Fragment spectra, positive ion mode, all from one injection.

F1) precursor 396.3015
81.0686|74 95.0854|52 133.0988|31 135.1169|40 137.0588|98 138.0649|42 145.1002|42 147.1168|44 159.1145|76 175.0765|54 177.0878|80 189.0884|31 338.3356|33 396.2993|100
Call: Low-mass fragments fit 147.1168 C11H15+, 145.1002 C11H13+, 135.1169 C10H15+, 95.0854 C7H11+, 81.0686 C6H9+. No confident formula. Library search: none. RT 7.4 min.

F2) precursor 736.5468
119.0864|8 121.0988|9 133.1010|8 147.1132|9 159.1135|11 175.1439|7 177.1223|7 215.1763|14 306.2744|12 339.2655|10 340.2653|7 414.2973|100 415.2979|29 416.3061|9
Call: Tentative composition C46H74NO6+. The call may need more than this one scan. (p = 0.61). RT 7.5 min.
Assigned peaks: 414.2973 = C26H40NO3+; 339.2655 = C24H35O+; 215.1763 = C16H23+; 133.1010 = C10H13+
Chance of each structure for C46H73NO6 [M+H]+: 0.30 CCC=CCC=CCC=CCC=CCCCCCCC(=O)OC1CCC2(C)C(CCC3C2CC(O)C2(C)C(C(C)CCC(=O)NCC(=O)O)CCC32)C1; 0.70 something else

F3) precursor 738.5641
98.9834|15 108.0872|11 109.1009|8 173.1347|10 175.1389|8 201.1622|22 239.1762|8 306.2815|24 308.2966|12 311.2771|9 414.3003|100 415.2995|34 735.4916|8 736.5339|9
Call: Tentative composition C46H76NO6+. RT 7.8 min.

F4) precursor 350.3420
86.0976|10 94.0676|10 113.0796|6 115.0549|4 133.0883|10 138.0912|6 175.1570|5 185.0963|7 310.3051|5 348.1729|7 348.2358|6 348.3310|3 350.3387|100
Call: Tentative composition C23H44NO+. This scan alone may not settle the call. RT 7.9 min.

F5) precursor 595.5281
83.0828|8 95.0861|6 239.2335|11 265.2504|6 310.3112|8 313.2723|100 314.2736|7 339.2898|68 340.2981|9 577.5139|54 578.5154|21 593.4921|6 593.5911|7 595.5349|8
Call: Neutral losses: H2O to 577.5139. No confident formula. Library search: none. RT 7.9 min.

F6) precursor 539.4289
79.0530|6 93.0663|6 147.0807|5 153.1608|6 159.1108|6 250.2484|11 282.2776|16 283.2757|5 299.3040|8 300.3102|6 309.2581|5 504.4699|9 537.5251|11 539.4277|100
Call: Tentative composition C32H59O6+. The call may need more than this one scan. RT 8.1 min.

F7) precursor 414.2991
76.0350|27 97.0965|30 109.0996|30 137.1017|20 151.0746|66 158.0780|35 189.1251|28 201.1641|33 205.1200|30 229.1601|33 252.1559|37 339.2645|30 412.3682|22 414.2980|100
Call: Tentative composition C26H40NO3+. May be an in-source fragment. RT 8.1 min.

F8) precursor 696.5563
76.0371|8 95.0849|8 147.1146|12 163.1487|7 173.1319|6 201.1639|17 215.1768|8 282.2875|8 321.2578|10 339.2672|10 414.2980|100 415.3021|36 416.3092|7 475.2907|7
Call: Tentative composition C44H74NO5+. (p = 0.81). RT 8.1 min.
Assigned peaks: 414.2980 = C26H40NO3+; 339.2672 = C24H35O+; 215.1768 = C16H23+; 173.1319 = C13H17+; 147.1146 = C11H15+; 95.0849 = C7H11+

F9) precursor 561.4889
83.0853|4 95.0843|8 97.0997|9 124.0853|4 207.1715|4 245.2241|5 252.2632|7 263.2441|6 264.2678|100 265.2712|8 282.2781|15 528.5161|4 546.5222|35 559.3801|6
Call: Tentative composition C36H65O4+. This scan alone may not settle the call. Much of the strong signal is not assigned to this ion. RT 9.0 min.

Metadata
Source: Homo sapiens
Instrument: maXis
Preparation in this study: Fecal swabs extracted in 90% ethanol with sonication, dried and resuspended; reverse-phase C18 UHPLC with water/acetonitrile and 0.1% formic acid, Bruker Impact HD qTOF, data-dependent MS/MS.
Sample metadata: material: feces (swab extract); extract: 90% ethanol
Study: AMG 500 09202016
